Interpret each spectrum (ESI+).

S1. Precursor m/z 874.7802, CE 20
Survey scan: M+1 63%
109.102 / 5;
121.103 / 3;
133.102 / 3;
135.116 / 3;
147.115 / 3;
215.174 / 4;
239.237 / 7 C16H31O+;
245.228 / 3;
263.235 / 9;
265.250 / 3;
313.275 / 5 C19H37O3+;
337.279 / 3;
436.205 / 3;
564.517 / 4;
575.502 / 88 C37H67O4+;
576.506 / 32;
577.518 / 85 C37H69O4+;
578.526 / 32;
579.531 / 5;
601.512 / 100;
602.495 / 9;
602.522 / 45;
603.525 / 10;
840.730 / 3;
857.758 / 4;
858.720 / 3;
858.769 / 3;
874.788 / 22 precursor
ID: The ion is C55H104NO6+. Confidence 0.99. RT 8.5 min.

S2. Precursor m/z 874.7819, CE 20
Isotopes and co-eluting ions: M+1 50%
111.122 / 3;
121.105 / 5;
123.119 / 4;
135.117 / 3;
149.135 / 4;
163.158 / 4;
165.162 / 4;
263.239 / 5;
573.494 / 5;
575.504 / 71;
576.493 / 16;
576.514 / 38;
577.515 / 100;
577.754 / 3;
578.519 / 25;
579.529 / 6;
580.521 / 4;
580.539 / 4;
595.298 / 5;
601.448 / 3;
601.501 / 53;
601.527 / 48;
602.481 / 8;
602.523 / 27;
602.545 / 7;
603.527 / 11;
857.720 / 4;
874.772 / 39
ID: The ion is C55H104NO6+. This scan alone may not settle the call. RT 8.6 min.

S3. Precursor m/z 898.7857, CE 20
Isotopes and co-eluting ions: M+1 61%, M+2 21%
123.117 / 8 C9H15+;
133.102 / 9 C10H13+;
137.133 / 12 C10H17+;
161.132 / 6 C12H17+;
243.215 / 11;
261.220 / 26 C18H29O+;
263.234 / 7;
317.258 / 7;
319.261 / 17 C21H35O2+;
341.300 / 7;
597.448 / 7;
597.488 / 100 C39H65O4+;
598.485 / 67 C38H64NO4+;
598.527 / 10;
599.505 / 13 C39H67O4+;
601.514 / 68;
601.552 / 9 C40H73O3+;
602.503 / 11;
603.525 / 76 C38H69NO4+•;
603.548 / 46;
604.516 / 17;
604.551 / 15;
605.531 / 18;
881.736 / 16;
881.788 / 15 C57H103NO5+•;
882.747 / 13;
882.783 / 9;
898.789 / 36 precursor
ID: The ion is C57H104NO6+. This scan alone may not settle the call. Confidence 0.96. RT 8.4 min.

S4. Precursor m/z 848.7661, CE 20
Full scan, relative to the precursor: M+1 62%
109.103 / 2;
123.113 / 4;
151.101 / 2;
163.145 / 2;
239.236 / 2;
239.245 / 4;
263.237 / 6 C18H31O+;
551.497 / 38;
552.485 / 5;
552.514 / 9;
553.519 / 3;
575.503 / 100 C37H67O4+;
576.505 / 53;
577.513 / 8;
578.512 / 3;
848.763 / 13 precursor
ID: Ion C53H102NO6+, likely [M+NH4]+ of C53H98O6; structure open. Likely class: Glycerolipids. This scan alone may not settle the call. Confidence 0.91. RT 8.5 min.

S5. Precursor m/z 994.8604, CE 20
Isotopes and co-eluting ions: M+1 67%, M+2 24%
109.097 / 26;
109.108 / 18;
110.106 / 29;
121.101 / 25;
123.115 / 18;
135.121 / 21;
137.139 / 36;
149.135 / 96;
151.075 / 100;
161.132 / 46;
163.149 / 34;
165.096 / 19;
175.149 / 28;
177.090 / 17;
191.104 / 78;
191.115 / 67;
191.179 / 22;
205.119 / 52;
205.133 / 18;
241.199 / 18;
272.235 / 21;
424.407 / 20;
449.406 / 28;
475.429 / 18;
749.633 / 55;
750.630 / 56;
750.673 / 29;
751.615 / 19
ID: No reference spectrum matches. No confident formula. Fragments with one fitting formula: 163.149 C12H19+, 121.101 C9H13+. RT 8.4 min.

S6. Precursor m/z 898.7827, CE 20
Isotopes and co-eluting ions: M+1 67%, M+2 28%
135.116 / 13 C10H15+;
137.131 / 7;
149.128 / 14;
161.125 / 12;
241.030 / 9;
261.222 / 18 C18H29O+;
317.250 / 7;
525.464 / 9 C36H61O2+;
597.490 / 92 C39H65O4+;
598.489 / 38;
598.512 / 11;
599.489 / 78 C38H65NO4+•;
599.514 / 26;
600.500 / 19 C38H66NO4+;
601.512 / 100;
601.558 / 6 C40H73O3+;
602.517 / 34;
603.510 / 37;
603.533 / 85 C39H71O4+;
603.563 / 16;
604.526 / 50 C38H70NO4+;
605.536 / 16;
625.544 / 8;
881.721 / 23;
881.766 / 20;
882.745 / 20;
882.781 / 16;
898.784 / 62 precursor
ID: The ion is C57H104NO6+. Confidence 0.94. RT 8.3 min.

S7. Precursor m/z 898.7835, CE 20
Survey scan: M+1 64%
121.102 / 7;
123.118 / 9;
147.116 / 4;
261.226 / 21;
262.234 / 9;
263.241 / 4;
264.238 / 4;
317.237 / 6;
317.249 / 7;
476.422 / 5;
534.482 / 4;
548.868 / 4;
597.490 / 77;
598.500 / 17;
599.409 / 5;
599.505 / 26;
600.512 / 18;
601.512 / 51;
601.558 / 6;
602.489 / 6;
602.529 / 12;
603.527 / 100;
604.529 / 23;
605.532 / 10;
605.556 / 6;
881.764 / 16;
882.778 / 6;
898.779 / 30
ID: Ion formula probably C57H104NO6+. RT 8.3 min.

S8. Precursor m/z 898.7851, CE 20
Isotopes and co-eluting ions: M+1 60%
109.107 / 10;
123.121 / 8;
131.083 / 6;
149.135 / 9;
151.151 / 8;
164.155 / 6;
165.150 / 12;
261.221 / 6 C18H29O+;
262.221 / 5;
263.237 / 5 C18H31O+;
583.082 / 5;
597.484 / 6 C39H65O4+;
598.501 / 6 C35H68NO6+;
599.501 / 76 C39H67O4+;
599.525 / 21 C36H71O6+;
600.503 / 33;
601.370 / 7;
601.516 / 100 C39H69O4+;
602.527 / 41 C39H70O4+•;
603.531 / 37 C39H71O4+;
603.573 / 5 C40H75O3+;
604.549 / 6 C35H74NO6+;
605.526 / 8;
863.288 / 22;
881.760 / 12 C57H101O6+ loss of NH3;
882.756 / 14 C56H100NO6+ loss of CH4;
883.767 / 8;
898.783 / 60 precursor
ID: Ion formula probably C57H104NO6+. Confidence 0.88. RT 8.3 min.

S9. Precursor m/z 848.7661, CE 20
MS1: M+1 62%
109.100 / 2;
239.231 / 2;
263.233 / 4;
313.279 / 3;
551.497 / 37;
552.505 / 19;
575.501 / 100 C37H67O4+;
576.503 / 40;
577.508 / 7;
848.758 / 9
ID: The ion is C53H102NO6+. This scan alone may not settle the call. Confidence 0.98. RT 8.5 min.

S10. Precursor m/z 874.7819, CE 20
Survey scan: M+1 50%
109.103 / 5;
121.103 / 6;
149.131 / 4;
163.143 / 3;
245.232 / 4;
247.231 / 5;
263.226 / 3;
263.241 / 4;
313.284 / 8;
320.268 / 4;
335.960 / 4;
405.374 / 5 C27H49O2+;
573.505 / 3;
574.456 / 6;
575.505 / 92 C37H67O4+;
576.496 / 34 C36H66NO4+;
577.515 / 100;
578.511 / 26 C36H68NO4+;
578.540 / 12;
579.514 / 9;
579.544 / 5;
601.503 / 43 C38H67NO4+•;
601.526 / 48;
602.515 / 34 C38H68NO4+;
602.542 / 8;
603.526 / 5;
604.509 / 4;
874.771 / 20
ID: The ion is C55H104NO6+. Confidence 1.00. RT 8.6 min.

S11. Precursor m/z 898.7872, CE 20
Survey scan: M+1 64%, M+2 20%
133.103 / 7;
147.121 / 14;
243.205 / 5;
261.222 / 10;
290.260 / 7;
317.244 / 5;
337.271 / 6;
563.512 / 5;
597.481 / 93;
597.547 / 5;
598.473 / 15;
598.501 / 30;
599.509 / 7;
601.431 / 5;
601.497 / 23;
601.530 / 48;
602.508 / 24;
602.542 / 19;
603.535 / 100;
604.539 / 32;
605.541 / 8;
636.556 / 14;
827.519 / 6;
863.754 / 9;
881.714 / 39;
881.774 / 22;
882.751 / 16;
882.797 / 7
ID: The ion is C57H104NO6+. RT 8.4 min.

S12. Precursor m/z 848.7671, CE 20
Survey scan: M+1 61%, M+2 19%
109.100 / 3;
165.166 / 2;
239.240 / 3;
245.224 / 3;
263.233 / 5;
313.271 / 3;
551.499 / 43;
552.499 / 10 C34H66NO4+;
552.518 / 6;
575.500 / 100 C37H67O4+;
576.503 / 43;
577.509 / 6;
848.757 / 13
ID: The ion is C53H102NO6+. Likely class: Glycerolipids. This scan alone may not settle the call. Confidence 0.97. RT 8.4 min.

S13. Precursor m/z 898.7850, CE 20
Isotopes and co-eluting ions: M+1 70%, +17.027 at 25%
107.081 / 4;
109.101 / 6 C8H13+;
123.114 / 4;
123.119 / 4;
135.120 / 4;
153.131 / 4;
163.145 / 5;
263.233 / 5;
265.255 / 9;
337.275 / 3;
338.270 / 7 C20H36NO3+;
345.310 / 6;
389.169 / 5;
575.699 / 3;
599.497 / 67;
599.528 / 20;
600.494 / 26;
600.526 / 6;
601.515 / 100 C39H69O4+;
601.548 / 21;
602.523 / 42 C39H70O4+•;
603.512 / 11;
603.538 / 6 C39H71O4+;
605.430 / 3;
866.775 / 3;
881.745 / 17;
883.763 / 3;
898.791 / 45 precursor
ID: The ion is C57H104NO6+. This scan alone may not settle the call. Confidence 0.95. RT 8.3 min.

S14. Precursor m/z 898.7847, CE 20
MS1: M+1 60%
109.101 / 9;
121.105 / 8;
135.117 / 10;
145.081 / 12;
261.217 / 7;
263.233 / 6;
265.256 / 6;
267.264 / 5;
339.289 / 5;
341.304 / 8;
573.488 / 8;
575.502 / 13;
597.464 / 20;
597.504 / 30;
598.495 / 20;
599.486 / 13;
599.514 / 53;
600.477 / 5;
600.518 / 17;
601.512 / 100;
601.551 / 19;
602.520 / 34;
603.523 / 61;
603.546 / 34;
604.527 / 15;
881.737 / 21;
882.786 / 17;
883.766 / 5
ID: The ion is C57H104NO6+. RT 8.3 min.

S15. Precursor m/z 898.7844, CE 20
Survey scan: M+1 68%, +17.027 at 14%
107.081 / 2;
121.101 / 6 C9H13+;
123.104 / 2;
149.132 / 4;
161.133 / 2;
162.142 / 2;
175.150 / 3;
234.230 / 2;
263.230 / 10;
265.252 / 7 C18H33O+;
337.270 / 3;
525.454 / 3;
573.478 / 4;
575.390 / 3;
599.465 / 8 C38H63O5+;
599.508 / 71;
600.462 / 3;
600.499 / 24 C38H66NO4+;
601.517 / 100 C39H69O4+;
602.525 / 47 C39H70O4+•;
603.539 / 21 C39H71O4+;
604.525 / 5;
608.637 / 4;
628.534 / 3;
864.727 / 7;
881.742 / 15;
881.772 / 11;
882.736 / 3
ID: The ion is C57H104NO6+. This scan alone may not settle the call. Confidence 0.97. RT 8.3 min.

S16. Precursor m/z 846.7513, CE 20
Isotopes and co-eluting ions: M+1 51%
121.096 / 4;
123.119 / 6;
134.104 / 2;
135.113 / 2;
149.132 / 2;
159.119 / 2;
173.135 / 3;
178.176 / 3;
243.194 / 4;
261.223 / 11;
262.227 / 4;
317.260 / 2;
551.506 / 54 C35H67O4+;
552.506 / 25;
553.511 / 2;
562.560 / 3;
573.484 / 100 C37H65O4+;
574.471 / 32;
574.501 / 44 C33H68NO6+;
575.482 / 28;
811.715 / 3;
831.737 / 3;
846.746 / 14 precursor
ID: The ion is C53H100NO6+. Likely class: Glycerolipids. This scan alone may not settle the call. Confidence 0.93. RT 8.2 min.

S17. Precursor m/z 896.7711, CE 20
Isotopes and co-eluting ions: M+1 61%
107.087 / 6;
135.118 / 7;
145.105 / 4;
188.148 / 5;
243.204 / 16;
243.215 / 6;
261.212 / 12;
261.229 / 6;
335.263 / 5;
341.315 / 6;
595.450 / 30;
595.478 / 53 C35H65NO6+•;
595.517 / 8;
596.466 / 37 C38H62NO4+;
596.502 / 19 C39H66NO3+;
600.506 / 8;
601.499 / 38;
601.526 / 100;
602.508 / 32;
602.540 / 18 C43H70O+•;
603.532 / 5 C39H71O4+;
606.745 / 8;
861.725 / 7;
879.739 / 16 C57H99O6+ loss of NH3;
880.696 / 5;
880.758 / 21;
881.749 / 10 C56H99NO6+•;
896.758 / 34
ID: Ion formula probably C57H102NO6+. Likely class: Glycerolipids. Confidence 0.90. RT 8.1 min.

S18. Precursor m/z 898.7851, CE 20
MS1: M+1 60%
107.084 / 5 C8H11+;
109.100 / 7 C8H13+;
121.099 / 4;
135.117 / 5 C10H15+;
147.097 / 8;
147.122 / 10;
243.220 / 7;
261.212 / 6;
339.294 / 5;
527.497 / 7;
575.484 / 11;
599.474 / 32;
599.501 / 81 C39H67O4+;
600.474 / 14 C38H64O5+•;
600.507 / 35;
601.406 / 5;
601.513 / 100;
602.512 / 27 C38H68NO4+;
602.537 / 25 C35H72NO6+;
603.487 / 14 C37H65NO5+•;
603.537 / 41 C39H71O4+;
604.541 / 12;
605.542 / 9;
629.551 / 10 C41H73O4+;
881.761 / 17 C57H101O6+ loss of NH3;
882.733 / 9;
882.779 / 7;
898.787 / 28 precursor
ID: The ion is C57H104NO6+. Confidence 0.99. RT 8.3 min.

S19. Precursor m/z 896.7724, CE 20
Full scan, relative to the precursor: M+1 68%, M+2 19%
109.103 / 13;
111.121 / 5;
135.114 / 7;
147.122 / 6;
173.130 / 24;
189.166 / 5;
261.221 / 20 C18H29O+;
269.234 / 6;
317.239 / 17;
318.255 / 13 C21H34O2+•;
341.306 / 8 C21H41O3+;
550.692 / 6;
595.434 / 82;
595.479 / 51 C35H65NO6+•;
596.443 / 41 C38H60O5+•;
596.474 / 23;
597.463 / 6;
601.488 / 26;
601.522 / 100 C39H69O4+;
602.524 / 50;
603.525 / 11;
603.547 / 5 C43H71O+;
606.068 / 5;
723.616 / 5;
862.731 / 5 C56H96NO5+ loss of CH6O;
879.739 / 22 C57H99O6+ loss of NH3;
880.745 / 7;
896.771 / 43 precursor
ID: Ion formula probably C57H102NO6+. Confidence 0.75. RT 8.1 min.

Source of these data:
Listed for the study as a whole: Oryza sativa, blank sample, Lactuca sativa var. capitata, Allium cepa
Acquired on: Waters Xevo G2 Q-Tof
Sample metadata: organism: Helianthus annuus; cultivar: Good smile; growth med: soil (promix and vermiculite); tissue: leaf, stem
Project: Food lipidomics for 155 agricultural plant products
